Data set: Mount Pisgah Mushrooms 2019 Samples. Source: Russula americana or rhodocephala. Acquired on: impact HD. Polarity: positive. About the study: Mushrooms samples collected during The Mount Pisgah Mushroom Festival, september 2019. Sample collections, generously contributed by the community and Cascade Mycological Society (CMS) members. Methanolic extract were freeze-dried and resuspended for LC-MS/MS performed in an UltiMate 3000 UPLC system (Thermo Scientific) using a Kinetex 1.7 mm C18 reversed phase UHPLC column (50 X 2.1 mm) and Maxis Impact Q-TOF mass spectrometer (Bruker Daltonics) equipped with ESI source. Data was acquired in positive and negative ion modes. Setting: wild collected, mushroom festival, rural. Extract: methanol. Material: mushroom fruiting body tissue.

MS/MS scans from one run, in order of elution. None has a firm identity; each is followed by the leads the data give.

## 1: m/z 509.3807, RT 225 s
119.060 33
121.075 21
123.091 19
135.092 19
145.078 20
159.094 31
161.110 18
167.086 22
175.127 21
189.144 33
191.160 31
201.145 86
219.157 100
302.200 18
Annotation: Small ions: 135.092 C8H11N2+, 123.091 C7H11N2+, 121.075 C7H9N2+, 119.060 C7H7N2+. No formula scored well. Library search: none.

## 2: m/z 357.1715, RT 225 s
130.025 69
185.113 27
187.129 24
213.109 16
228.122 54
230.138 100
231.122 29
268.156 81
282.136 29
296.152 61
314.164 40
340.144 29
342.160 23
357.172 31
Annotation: Losses from the precursor: NH3 to 340.144, HNCO to 314.164. No formula scored well. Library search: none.

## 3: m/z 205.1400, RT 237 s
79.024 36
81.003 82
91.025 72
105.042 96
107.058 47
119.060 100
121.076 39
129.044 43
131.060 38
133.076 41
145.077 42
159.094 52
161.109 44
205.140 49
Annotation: No formula scored well. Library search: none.

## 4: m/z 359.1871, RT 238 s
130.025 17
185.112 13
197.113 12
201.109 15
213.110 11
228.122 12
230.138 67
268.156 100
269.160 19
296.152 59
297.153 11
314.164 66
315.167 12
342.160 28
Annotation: Losses from the precursor: NH3 to 342.160, CH3NO to 314.164. No formula scored well. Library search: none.

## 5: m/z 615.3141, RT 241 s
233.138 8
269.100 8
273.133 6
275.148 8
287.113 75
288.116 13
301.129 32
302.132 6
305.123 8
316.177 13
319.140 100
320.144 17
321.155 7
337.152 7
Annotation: Candidate ion formulas, none certain: C29H47N2O12+ 0.13. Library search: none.

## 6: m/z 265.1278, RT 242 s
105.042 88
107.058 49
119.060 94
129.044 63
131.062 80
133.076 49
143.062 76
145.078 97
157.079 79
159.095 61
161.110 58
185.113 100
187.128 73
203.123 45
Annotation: Tentative composition C12H17N4O3+. Much of the strong signal is not assigned to this ion.

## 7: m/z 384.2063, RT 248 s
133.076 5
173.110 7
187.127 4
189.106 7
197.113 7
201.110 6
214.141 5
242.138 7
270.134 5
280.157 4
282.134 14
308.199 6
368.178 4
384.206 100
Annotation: Small ions: 133.076 C8H9N2+. No formula scored well. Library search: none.

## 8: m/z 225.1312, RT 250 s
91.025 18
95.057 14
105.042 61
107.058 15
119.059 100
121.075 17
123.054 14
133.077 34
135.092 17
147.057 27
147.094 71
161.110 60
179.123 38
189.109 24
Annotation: Losses from the precursor: 2 H2O to 189.109. No formula scored well. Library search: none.

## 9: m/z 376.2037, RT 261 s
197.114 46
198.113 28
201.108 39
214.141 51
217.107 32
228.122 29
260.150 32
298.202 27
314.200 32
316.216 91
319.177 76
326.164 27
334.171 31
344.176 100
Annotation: Losses from the precursor: CH4O to 344.176. No formula scored well. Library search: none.

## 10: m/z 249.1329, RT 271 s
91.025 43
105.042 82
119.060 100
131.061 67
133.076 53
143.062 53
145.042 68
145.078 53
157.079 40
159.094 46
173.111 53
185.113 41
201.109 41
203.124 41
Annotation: Small ions: 133.076 C8H9N2+, 119.060 C7H7N2+. No formula scored well. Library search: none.

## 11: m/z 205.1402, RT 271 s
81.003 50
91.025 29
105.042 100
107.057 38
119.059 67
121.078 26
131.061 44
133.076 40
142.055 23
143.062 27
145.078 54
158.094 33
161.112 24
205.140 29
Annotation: No formula scored well. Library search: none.

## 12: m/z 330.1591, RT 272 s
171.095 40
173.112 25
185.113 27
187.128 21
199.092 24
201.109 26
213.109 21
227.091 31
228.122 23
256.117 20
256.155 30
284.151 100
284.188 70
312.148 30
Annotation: Losses from the precursor: H2O to 312.148. No formula scored well. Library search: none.

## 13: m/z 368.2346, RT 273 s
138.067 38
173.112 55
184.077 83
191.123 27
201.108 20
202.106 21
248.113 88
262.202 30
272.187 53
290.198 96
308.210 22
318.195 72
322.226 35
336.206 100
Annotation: Losses from the precursor: CH4O to 336.206. No formula scored well. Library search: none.

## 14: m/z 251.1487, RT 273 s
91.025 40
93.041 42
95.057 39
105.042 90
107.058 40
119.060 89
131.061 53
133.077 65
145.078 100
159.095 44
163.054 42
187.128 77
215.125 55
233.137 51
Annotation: Losses from the precursor: H2O to 233.137. Small ions: 119.060 C7H7N2+. No formula scored well. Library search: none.

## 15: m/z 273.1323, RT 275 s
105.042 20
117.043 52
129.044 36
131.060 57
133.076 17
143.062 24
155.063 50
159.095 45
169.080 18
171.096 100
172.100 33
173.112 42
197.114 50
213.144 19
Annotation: Small ions: 133.076 C8H9N2+, 131.060 C8H7N2+, 129.044 C8H5N2+. No formula scored well. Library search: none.

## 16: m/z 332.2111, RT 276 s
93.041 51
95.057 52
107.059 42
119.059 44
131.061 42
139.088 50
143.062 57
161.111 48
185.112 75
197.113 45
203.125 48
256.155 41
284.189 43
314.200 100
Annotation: Losses from the precursor: H2O to 314.200. No formula scored well. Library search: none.

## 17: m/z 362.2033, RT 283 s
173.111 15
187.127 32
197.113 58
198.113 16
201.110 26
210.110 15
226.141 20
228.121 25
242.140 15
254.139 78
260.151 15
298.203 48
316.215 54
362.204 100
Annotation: No formula scored well. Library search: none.

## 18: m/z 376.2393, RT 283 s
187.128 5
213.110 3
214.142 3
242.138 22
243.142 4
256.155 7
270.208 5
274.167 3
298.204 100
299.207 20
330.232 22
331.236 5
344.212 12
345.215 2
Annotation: Losses from the precursor: CH4O to 344.212, CH2O2 to 330.232. No formula scored well. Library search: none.

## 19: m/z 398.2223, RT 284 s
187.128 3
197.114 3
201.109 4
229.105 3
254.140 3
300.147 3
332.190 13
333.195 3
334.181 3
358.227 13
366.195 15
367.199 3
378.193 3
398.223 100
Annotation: Losses from the precursor: CH4O to 366.195. No formula scored well. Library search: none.

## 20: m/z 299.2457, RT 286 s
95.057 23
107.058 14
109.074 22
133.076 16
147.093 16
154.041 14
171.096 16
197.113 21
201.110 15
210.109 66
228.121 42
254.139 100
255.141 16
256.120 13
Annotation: No formula scored well. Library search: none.

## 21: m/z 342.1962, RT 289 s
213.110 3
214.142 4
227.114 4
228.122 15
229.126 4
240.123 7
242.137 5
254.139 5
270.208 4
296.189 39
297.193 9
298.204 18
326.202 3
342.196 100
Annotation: Losses from the precursor: CH2O2 to 296.189. No formula scored well. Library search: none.

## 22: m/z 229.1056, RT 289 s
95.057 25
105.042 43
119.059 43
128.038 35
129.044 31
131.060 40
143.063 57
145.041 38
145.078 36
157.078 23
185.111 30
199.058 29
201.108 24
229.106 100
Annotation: Small ions: 131.060 C8H7N2+. No formula scored well. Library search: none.

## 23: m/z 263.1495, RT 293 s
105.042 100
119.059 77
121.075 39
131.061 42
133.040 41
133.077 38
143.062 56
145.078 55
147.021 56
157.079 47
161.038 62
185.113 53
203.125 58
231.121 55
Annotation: Small ions: 131.061 C8H7N2+, 121.075 C7H9N2+. No formula scored well. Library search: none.

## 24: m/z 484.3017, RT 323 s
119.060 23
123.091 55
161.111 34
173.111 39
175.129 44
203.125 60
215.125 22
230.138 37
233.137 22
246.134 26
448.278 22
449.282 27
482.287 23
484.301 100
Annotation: Small ions: 123.091 C7H11N2+, 119.060 C7H7N2+. No formula scored well. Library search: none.

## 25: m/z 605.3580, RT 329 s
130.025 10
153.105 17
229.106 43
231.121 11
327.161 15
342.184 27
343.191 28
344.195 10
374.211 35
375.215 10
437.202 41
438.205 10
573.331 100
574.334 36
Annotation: Losses from the precursor: CH4O to 573.331. No formula scored well. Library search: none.

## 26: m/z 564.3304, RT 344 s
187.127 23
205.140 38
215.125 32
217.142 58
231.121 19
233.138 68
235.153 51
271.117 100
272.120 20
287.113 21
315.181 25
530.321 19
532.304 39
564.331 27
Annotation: Losses from the precursor: CH4O to 532.304. No formula scored well. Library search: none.

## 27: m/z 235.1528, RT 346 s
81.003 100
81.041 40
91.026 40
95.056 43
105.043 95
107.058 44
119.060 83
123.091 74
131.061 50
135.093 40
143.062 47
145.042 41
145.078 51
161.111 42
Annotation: Small ions: 123.091 C7H11N2+. No formula scored well. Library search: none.

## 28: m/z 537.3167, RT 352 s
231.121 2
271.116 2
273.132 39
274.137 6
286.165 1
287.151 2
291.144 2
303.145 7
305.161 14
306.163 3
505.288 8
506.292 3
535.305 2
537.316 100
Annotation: Losses from the precursor: CH4O to 505.288. Candidate ion formulas, none certain: C26H46N2NaO8+ 0.08. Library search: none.

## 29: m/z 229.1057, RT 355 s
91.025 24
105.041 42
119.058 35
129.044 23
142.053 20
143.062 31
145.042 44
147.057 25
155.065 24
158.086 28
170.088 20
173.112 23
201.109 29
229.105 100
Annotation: Losses from the precursor: CO to 201.109. No formula scored well. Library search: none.
